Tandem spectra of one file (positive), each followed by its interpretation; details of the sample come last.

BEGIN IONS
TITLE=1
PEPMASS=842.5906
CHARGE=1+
69.9183 42
94.8946 43
172.0478 48
184.0734 196 C5H15NO4P+
211.9456 262
211.9583 999
221.0592 45 C15H9O2+
291.8026 47
354.3240 48
633.1115 45
END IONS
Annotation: A weak lead: PC 38:4;O2, C46H84NO10P, [M+H]+. (p = 0.55). RT = 6.8 min

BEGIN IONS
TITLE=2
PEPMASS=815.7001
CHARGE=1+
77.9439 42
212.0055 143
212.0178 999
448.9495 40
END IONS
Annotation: Tentative composition C47H96N2O6P+. RT = 0.5 min

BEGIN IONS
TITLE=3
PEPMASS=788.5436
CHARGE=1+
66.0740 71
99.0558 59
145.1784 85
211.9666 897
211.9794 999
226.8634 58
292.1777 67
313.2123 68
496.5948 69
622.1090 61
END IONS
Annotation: Tentative composition C42H79NO10P+. RT = 2.5 min

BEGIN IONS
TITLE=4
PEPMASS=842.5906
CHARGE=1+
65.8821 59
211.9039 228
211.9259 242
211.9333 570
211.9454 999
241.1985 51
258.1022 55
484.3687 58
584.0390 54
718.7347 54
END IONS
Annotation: Tentative composition C46H85NO10P+. Much of the strong signal is not assigned to this ion. RT = 18.4 min

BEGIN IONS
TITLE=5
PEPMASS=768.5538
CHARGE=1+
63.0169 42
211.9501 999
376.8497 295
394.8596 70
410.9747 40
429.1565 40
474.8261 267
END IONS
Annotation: Tentative composition C43H79NO8P+. Much of the strong signal is not assigned to this ion. RT = 28.8 min

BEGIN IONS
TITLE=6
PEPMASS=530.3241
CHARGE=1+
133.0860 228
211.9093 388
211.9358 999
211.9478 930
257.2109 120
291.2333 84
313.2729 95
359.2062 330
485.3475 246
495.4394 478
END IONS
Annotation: Low-mass fragments fit 133.0860 C6H13O3+. Often a marker: 133.0860 (polyethylene glycol unit); isomers are possible. No formula scored well. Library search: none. RT = 17.0 min

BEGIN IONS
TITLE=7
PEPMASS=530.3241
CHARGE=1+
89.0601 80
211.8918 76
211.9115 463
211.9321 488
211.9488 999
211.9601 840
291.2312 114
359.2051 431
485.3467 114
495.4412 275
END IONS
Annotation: Low-mass fragments fit 89.0601 C4H9O2+. No formula scored well. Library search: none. RT = 10.6 min

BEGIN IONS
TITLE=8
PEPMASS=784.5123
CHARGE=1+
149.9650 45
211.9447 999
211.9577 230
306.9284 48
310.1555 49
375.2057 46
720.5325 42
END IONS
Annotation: Tentative composition C42H75NO10P+. Much of the strong signal is not assigned to this ion. RT = 24.8 min

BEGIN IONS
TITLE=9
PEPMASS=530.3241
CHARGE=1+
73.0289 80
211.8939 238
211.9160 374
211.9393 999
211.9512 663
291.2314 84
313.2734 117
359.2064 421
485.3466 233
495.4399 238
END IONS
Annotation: Low-mass fragments fit 73.0289 C3H5O2+. No formula scored well. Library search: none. RT = 18.5 min

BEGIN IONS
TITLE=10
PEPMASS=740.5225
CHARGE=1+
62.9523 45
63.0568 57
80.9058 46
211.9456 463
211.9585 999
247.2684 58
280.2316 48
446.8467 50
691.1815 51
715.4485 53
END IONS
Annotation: Tentative composition C41H75NO8P+. (p = 0.65). RT = 29.0 min

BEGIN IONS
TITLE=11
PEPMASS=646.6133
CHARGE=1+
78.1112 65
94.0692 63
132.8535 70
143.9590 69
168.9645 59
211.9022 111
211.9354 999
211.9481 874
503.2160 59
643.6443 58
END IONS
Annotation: Likely inorganic or metal-containing ion. (p = 0.65). RT = 19.0 min

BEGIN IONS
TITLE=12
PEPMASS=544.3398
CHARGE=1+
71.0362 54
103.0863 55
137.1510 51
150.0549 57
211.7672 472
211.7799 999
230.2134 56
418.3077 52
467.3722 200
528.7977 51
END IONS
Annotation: Low-mass fragments fit 150.0549 C8H8NO2+, 103.0863 C4H11N2O+. No formula scored well. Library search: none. RT = 7.8 min

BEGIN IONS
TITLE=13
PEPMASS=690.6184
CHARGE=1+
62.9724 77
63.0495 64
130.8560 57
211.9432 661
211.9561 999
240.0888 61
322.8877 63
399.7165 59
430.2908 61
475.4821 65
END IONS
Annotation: Likely inorganic or metal-containing ion. (p = 0.65). RT = 28.7 min

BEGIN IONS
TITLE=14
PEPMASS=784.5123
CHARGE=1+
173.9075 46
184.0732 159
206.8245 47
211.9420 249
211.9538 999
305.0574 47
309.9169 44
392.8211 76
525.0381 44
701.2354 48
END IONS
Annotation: Tentative composition C42H75NO10P+. A better scan would help confirm this. Much of the strong signal is not assigned to this ion. RT = 9.1 min

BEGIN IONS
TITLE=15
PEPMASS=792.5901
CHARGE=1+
184.0733 999 C5H15NO4P+
549.4877 285 C35H65O4+
END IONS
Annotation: Likely formula C46H82NO7P ([M+H]+, ion C46H83NO7P+). (p = 0.90). RT = 11.1 min

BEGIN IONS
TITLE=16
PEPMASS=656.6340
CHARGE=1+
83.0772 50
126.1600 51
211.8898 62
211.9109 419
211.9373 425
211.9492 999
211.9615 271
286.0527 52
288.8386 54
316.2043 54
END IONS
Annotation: Likely inorganic or metal-containing ion. (p = 0.80). RT = 25.1 min

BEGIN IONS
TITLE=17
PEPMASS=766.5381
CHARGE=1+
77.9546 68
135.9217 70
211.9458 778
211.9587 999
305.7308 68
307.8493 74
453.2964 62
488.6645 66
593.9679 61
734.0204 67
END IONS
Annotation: A weak lead: PE 38:5, C43H76NO8P, [M+H]+. (p = 0.65). RT = 27.7 min

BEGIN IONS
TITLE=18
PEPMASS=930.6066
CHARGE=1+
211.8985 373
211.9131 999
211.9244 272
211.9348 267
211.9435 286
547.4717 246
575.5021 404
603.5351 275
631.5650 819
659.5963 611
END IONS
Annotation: Tentative composition C49H89NO13P+. RT = 23.8 min

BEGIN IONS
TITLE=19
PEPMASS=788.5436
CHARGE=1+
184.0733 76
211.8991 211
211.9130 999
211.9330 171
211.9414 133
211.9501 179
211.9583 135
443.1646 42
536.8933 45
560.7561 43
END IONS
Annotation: Tentative composition C42H79NO10P+. Much of the strong signal is not assigned to this ion. RT = 23.7 min

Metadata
Species: Saccharomyces cerevisiae
MS platform: Q Exactive
Method: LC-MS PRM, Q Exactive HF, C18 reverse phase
Material: yeast lipid extract spiked with target lipid standards
Study: MetaboLights MTBLS1376 - GNPS LipidCreator workbench to probe the lipidomic landscape - Targeted lipidomics analysis of S. cerevisiae to determine true and false identification
